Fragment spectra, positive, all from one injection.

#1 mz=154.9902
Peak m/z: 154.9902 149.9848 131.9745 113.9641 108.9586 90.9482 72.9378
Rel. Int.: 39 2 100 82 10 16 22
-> Likely inorganic or metal-containing ion. Observed at 561 s.

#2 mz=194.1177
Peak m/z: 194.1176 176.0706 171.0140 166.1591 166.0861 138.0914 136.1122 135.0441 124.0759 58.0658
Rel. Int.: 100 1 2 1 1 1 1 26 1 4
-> Tentatively (4-carboxyphenyl)methyl-trimethylazanium, C[N+](C)(C)Cc1ccc(C(=O)O)cc1 or a related isomer (C11H16NO2, [M]+). Observed at 562 s.
Chance of each structure for C11H16NO2 [M]+: 0.34 (4-carboxyphenyl)methyl-trimethylazanium, C[N+](C)(C)Cc1ccc(C(=O)O)cc1 | 0.06 (3-carboxyphenyl)methyl-trimethylazanium, C[N+](C)(C)Cc1cccc(C(=O)O)c1 | 0.60 not listed

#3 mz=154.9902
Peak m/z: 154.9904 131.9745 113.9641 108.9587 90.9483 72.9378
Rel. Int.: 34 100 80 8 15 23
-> Likely inorganic or metal-containing ion. Observed at 567 s.

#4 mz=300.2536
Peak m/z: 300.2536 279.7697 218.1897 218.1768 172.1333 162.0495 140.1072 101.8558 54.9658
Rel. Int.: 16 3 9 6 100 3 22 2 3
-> Ion formula probably C17H34NO3+. Observed at 568 s.

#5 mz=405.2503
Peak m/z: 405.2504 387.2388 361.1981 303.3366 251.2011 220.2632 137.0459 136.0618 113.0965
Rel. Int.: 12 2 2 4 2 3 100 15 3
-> Likely formula C21H32N4O4 ([M+H]+, ion C21H33N4O4+). Observed at 573 s.
Chance of each structure for C21H32N4O4 [M+H]+: 0.07 O=C(O)CCCCCCCCCCCCCCC(=O)n1cnc2c(=O)[nH]cnc21 (in silico) | 0.03 CCCCCCC(C(=O)CCCCCCCC(=O)O)n1cnc2c(=O)[nH]cnc21 (in silico) | 0.90 not listed

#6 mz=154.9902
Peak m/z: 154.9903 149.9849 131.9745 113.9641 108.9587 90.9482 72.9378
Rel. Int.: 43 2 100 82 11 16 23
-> Likely inorganic or metal-containing ion. Observed at 574 s.

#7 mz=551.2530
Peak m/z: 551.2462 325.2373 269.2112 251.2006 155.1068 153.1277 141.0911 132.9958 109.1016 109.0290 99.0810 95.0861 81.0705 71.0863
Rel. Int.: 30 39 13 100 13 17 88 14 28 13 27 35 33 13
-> Formula candidates: C26H39N4O7S+ (score 0.08, explains 100%). By mass alone: 141.0911 C8H13O2+, 109.1016 C8H13+, 99.0810 C6H11O+, 95.0861 C7H11+, 81.0705 C6H9+. Observed at 575 s.

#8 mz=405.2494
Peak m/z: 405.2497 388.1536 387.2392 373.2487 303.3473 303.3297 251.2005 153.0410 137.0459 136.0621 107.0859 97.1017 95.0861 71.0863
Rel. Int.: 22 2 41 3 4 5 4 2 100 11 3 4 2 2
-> Likely formula C21H32N4O4 ([M+H]+, ion C21H33N4O4+). Observed at 579 s.
Chance of each structure for C21H32N4O4 [M+H]+: 0.07 O=C(O)CCCCCCCCCCCCCCC(=O)n1cnc2c(=O)[nH]cnc21 (in silico) | 0.03 CCCCCCC(C(=O)CCCCCCCC(=O)O)n1cnc2c(=O)[nH]cnc21 (in silico) | 0.90 not listed

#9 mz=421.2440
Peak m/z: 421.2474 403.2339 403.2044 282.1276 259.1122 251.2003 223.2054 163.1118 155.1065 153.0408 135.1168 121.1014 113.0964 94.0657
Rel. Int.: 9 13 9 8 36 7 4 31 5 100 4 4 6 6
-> Likely formula C21H32N4O5 ([M+H]+, ion C21H33N4O5+). This scan alone may not settle the call. Observed at 580 s.

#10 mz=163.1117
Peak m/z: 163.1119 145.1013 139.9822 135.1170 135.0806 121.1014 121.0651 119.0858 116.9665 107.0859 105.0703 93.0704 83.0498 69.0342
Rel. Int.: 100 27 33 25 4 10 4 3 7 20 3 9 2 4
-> Ion formula C11H15O+; adduct and structure open. Observed at 585 s.

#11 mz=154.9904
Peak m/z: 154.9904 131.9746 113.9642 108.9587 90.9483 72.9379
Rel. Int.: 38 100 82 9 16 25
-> Likely inorganic or metal-containing ion. Observed at 589 s.

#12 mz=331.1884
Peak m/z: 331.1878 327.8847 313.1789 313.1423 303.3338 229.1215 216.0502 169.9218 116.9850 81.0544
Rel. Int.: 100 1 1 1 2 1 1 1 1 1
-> Ion formula probably C18H28NaO4+. Observed at 590 s.

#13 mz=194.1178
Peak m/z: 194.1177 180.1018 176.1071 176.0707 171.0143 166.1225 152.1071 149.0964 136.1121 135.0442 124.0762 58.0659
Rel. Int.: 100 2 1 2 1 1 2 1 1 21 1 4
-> Tentatively (4-carboxyphenyl)methyl-trimethylazanium, C[N+](C)(C)Cc1ccc(C(=O)O)cc1 or a related isomer (C11H16NO2, [M]+). Observed at 592 s.
Chance of each structure for C11H16NO2 [M]+: 0.34 (4-carboxyphenyl)methyl-trimethylazanium, C[N+](C)(C)Cc1ccc(C(=O)O)cc1 | 0.06 (3-carboxyphenyl)methyl-trimethylazanium, C[N+](C)(C)Cc1cccc(C(=O)O)c1 | 0.60 not listed

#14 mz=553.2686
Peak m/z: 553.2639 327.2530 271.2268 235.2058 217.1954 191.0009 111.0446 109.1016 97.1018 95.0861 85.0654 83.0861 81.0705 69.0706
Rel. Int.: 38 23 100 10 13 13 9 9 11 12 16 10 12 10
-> By mass alone: 97.1018 C7H13+, 95.0861 C7H11+, 85.0654 C5H9O+, 83.0861 C6H11+, 81.0705 C6H9+. Observed at 594 s.

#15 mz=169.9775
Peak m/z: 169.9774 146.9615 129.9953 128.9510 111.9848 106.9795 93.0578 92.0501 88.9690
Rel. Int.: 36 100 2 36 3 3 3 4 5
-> Likely inorganic or metal-containing ion. Observed at 595 s.

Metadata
Listed for the study as a whole: Synechococcus, environmental samples
Acquired on: Orbitrap QExactive HF
Preparation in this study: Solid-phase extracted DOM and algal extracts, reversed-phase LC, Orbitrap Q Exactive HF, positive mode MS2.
Sample: material: algal extract
Project: DOM Interlab-LCMS 2021 - lab15
Accession: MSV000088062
